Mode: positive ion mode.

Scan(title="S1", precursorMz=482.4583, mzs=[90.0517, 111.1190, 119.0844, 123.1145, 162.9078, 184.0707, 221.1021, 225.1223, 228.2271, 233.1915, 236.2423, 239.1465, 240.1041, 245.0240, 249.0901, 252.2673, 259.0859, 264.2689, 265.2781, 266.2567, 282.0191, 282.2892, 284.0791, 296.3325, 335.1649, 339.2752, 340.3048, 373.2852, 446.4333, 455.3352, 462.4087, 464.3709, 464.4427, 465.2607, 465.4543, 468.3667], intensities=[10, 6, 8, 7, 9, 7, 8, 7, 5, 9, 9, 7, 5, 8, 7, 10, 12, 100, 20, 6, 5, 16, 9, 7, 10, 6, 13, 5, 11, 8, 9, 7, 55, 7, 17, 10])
Best ion formula, uncertain: C30H60NO3+. This ion alone may not settle the call. RT 8.8 min.
Peak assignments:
  446.4333 = C30H56NO+ (loss of 2 H2O)
  296.3325 = C20H42N+
  264.2689 = C18H34N+
  252.2673 = C17H34N+
  233.1915 = C16H25O+

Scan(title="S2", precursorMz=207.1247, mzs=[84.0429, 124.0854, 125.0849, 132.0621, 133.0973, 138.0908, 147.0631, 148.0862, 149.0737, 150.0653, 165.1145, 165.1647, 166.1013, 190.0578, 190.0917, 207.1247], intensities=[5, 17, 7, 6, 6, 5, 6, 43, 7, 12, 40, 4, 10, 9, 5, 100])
Likely formula C10H14N4O ([M+H]+, ion C10H15N4O+). A better scan would help confirm this. RT 8.9 min.
Peak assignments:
  207.1247 = precursor
  165.1145 = C8H13N4+ (loss of C2H2O)
  150.0653 = C7H8N3O+ (loss of C3H7N)
  148.0862 = C8H10N3+ (loss of C2H5NO)
  138.0908 = C8H12NO+ (loss of C2H3N3)

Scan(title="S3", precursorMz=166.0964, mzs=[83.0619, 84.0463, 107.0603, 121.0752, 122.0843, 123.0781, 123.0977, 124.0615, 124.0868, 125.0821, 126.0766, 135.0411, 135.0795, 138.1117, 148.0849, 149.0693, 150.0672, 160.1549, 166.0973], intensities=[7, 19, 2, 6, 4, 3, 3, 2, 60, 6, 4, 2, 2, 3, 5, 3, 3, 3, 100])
Likely formula C8H11N3O ([M+H]+, ion C8H12N3O+). A better scan would help confirm this. RT 8.9 min.
Candidates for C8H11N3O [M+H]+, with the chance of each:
  N-(2,5-dimethylpyrimidin-4-yl)acetamide, CC(=O)Nc1nc(C)ncc1C (in silico) 0.07
  CC(=O)Nc1cnc(C)nc1C (in silico) 0.03
  CC(=O)Nc1nc(C)cnc1C (in silico) 0.03
  other 0.87
Peak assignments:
  166.0973 = precursor
  150.0672 = C7H8N3O+ (loss of CH4)
  124.0868 = C6H10N3+ (loss of C2H2O)
  121.0752 = C7H9N2+ (loss of CH3NO)

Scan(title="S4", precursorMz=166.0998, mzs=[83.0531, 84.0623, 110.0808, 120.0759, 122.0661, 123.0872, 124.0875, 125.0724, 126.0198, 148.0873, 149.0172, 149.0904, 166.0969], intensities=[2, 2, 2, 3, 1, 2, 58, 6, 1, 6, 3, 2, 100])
Likely formula C8H11N3O ([M+H]+, ion C8H12N3O+). RT 8.9 min.
Candidates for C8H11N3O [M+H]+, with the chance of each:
  CC(=O)Nc1ccc(C)c(N)n1 (in silico) 0.05
  CC(=O)Nc1nc(N)ccc1C (in silico) 0.05
  other 0.90
Peak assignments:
  166.0969 = precursor
  148.0873 = C8H10N3+ (loss of H2O)
  124.0875 = C6H10N3+ (loss of C2H2O)

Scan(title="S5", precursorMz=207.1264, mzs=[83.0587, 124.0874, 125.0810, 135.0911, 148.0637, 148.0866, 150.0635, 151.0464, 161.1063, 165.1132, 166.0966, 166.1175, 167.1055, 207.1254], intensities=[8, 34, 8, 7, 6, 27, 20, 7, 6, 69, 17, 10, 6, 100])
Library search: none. No formula scored well. RT 8.9 min.

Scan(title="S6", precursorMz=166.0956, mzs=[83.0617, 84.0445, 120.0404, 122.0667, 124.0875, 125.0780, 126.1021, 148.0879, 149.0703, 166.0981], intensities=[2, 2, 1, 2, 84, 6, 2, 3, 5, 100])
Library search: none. Candidate ion formulas, none certain: C6H13N3NaO+ (score 0.20, explains 53%). RT 8.9 min.

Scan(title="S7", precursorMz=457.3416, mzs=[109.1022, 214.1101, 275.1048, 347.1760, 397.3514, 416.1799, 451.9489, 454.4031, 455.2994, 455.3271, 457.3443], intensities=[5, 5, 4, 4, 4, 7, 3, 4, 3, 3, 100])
Best ion formula, uncertain: C28H45N2O3+. A better scan would help confirm this. RT 8.9 min.

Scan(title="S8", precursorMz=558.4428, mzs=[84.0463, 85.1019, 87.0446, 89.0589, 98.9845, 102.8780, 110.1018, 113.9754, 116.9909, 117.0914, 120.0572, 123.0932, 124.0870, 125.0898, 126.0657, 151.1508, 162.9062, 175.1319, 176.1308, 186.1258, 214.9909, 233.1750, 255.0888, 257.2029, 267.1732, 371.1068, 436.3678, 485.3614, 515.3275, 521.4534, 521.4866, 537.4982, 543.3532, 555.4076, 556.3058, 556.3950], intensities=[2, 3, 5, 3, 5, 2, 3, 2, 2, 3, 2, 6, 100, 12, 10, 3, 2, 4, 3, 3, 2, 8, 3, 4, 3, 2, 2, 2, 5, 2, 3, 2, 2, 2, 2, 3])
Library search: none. No formula scored well. Fragments with one fitting formula: 126.0657 C5H8N3O+, 87.0446 C4H7O2+. RT 8.9 min.

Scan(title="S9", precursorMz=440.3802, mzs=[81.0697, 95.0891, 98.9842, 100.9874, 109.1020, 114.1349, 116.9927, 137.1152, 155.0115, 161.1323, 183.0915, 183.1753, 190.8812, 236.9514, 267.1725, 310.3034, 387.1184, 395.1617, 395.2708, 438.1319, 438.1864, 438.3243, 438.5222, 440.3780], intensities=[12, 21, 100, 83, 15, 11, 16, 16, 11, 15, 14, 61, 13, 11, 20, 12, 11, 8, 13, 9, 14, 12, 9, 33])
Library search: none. No formula scored well. Fragments with one fitting formula: 161.1323 C12H17+, 109.1020 C8H13+, 81.0697 C6H9+. RT 9.0 min.

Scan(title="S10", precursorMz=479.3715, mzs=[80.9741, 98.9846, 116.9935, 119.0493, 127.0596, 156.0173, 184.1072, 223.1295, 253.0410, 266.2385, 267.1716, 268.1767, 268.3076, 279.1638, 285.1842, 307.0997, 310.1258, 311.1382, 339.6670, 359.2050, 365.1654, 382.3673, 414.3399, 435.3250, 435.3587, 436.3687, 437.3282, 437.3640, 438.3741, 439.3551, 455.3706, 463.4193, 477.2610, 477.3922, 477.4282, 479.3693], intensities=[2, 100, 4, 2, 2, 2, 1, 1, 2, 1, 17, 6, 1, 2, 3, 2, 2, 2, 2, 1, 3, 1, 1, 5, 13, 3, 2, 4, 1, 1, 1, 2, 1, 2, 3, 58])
Best ion formula, uncertain: C27H52NaO5+. RT 9.0 min.

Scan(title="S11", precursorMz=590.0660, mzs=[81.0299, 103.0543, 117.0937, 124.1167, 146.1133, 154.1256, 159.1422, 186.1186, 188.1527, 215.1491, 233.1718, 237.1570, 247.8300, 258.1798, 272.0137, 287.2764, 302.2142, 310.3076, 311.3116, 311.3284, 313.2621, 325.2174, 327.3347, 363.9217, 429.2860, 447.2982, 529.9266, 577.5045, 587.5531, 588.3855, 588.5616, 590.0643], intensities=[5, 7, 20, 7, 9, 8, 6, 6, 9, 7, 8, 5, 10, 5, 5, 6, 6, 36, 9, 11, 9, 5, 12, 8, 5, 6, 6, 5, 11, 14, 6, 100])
Likely inorganic or metal-containing ion. A better scan would help confirm this. RT 9.0 min.

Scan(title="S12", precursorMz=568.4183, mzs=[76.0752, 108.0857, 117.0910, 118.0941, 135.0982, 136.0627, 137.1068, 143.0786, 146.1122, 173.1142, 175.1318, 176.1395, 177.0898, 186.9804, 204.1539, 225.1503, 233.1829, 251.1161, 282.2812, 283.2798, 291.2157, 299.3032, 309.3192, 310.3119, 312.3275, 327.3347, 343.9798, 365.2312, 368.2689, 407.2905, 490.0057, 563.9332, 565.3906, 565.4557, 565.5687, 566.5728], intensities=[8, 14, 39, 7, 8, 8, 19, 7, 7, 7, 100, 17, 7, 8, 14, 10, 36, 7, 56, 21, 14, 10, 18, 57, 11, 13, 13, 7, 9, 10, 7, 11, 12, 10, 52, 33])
Best ion formula, uncertain: C32H58NO7+. A better scan would help confirm this. RT 9.0 min.

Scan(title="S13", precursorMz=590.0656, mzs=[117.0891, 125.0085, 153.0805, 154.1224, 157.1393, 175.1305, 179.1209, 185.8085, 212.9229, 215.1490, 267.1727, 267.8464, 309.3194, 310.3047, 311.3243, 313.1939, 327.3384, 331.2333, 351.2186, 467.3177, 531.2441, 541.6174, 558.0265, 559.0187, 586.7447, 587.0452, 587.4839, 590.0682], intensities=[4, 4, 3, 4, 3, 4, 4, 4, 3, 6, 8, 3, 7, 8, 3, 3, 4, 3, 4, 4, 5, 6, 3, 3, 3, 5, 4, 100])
Likely inorganic or metal-containing ion. A better scan would help confirm this. RT 9.0 min.

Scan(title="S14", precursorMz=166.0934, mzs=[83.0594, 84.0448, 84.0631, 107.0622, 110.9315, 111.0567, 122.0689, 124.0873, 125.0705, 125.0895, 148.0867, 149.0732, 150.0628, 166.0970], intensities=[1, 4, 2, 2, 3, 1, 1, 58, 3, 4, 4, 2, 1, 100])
Best ion formula, uncertain: C10H13O2+. What was isolated is the M+1 isotope of that ion. RT 9.0 min.

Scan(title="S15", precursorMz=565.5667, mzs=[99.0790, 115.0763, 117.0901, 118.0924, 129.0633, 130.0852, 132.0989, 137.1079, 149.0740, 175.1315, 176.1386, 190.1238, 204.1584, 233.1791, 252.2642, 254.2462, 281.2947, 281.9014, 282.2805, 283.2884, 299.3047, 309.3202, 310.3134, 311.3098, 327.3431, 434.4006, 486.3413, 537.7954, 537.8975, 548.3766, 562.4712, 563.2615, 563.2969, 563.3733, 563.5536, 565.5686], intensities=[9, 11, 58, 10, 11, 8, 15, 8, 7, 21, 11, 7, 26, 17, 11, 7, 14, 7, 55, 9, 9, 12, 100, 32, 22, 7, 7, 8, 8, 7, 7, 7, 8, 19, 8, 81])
Best ion formula, uncertain: C36H73N2O2+. RT 9.0 min.

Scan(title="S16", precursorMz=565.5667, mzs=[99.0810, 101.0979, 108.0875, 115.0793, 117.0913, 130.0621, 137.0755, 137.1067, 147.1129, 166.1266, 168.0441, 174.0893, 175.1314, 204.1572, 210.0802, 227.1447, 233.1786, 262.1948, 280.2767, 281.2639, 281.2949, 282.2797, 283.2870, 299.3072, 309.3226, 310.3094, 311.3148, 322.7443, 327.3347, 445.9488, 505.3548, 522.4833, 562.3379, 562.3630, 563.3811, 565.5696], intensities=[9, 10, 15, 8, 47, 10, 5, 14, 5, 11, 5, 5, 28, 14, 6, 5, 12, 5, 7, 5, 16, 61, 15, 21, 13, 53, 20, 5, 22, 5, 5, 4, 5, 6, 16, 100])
[M+H]+ of C36H72N2O2; probably N-[2-(hexadecanoylamino)ethyl]octadecanamide, CCCCCCCCCCCCCCCCCC(=O)NCCNC(=O)CCCCCCCCCCCCCCC or a near isomer. Likely class: Fatty Acyls. RT 9.0 min.
Candidates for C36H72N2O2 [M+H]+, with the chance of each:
  N-[2-(hexadecanoylamino)ethyl]octadecanamide, CCCCCCCCCCCCCCCCCC(=O)NCCNC(=O)CCCCCCCCCCCCCCC 0.74
  other 0.26
Peak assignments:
  565.5696 = precursor
  310.3094 = C20H40NO+
  299.3072 = C18H39N2O+
  282.2797 = C18H36NO+
  281.2949 = C18H37N2+
  147.1129 = C6H15N2O2+
  137.1067 = C8H13N2+
  117.0913 = C6H13O2+
  99.0810 = C6H11O+

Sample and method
Organism: Homo sapiens
Mass spectrometer: maXis
Study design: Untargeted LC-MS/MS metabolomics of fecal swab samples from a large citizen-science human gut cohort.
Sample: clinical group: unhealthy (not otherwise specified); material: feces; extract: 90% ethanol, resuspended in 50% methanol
Data set: AmericanGut3K dataset
Accession: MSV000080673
